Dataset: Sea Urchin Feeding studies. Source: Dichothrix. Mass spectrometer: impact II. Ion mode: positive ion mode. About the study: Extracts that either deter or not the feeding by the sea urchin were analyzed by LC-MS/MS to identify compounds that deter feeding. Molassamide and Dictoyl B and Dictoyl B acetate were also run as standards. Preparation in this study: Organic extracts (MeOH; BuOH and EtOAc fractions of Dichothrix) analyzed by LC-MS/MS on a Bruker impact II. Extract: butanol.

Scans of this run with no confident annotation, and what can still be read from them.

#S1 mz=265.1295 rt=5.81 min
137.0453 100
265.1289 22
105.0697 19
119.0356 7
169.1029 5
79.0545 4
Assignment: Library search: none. Ranked ion formulas (unconfirmed): C12H17N4O3+ 0.76. If C12H17N4O3+: fragment formulas: 137.0453 C5H5N4O+, 119.0356 C5H3N4+, 105.0697 C8H9+, 79.0545 C6H7+.

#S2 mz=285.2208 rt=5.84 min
105.0694 100 C8H9+ (loss of C12H20O)
122.0959 32
285.2207 24 C20H29O+ precursor
148.0757 12
119.0849 10 C9H11+ (loss of C11H18O)
81.0690 9 C6H9+
159.1166 8 C12H15+ (loss of C8H14O)
93.0693 5 C7H9+ (loss of C13H20O)
Assignment: Best ion formula, uncertain: C20H29O+. May be an in-source fragment. Confidence 0.73.

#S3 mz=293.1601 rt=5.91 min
137.0452 100 C5H5N4O+ (loss of C9H16O2)
293.1603 26 C14H21N4O3+ precursor
291.1460 11
Assignment: Likely formula C14H20N4O3 ([M+H]+, ion C14H21N4O3+). Confidence 0.77.
Structure candidates for C14H20N4O3 [M+H]+, most likely first: CCC(C)Oc1ncnc2c1ncn2C1CCC(CO)O1 (0.07) | CC(C)COc1ncnc2c1ncn2C1CCC(CO)O1 (0.04) | [(2S,5R)-5-(6-butoxypurin-9-yl)oxolan-2-yl]methanol, CCCCOc1ncnc2c1ncn2C1CCC(CO)O1 (0.04) | none of these (0.85)
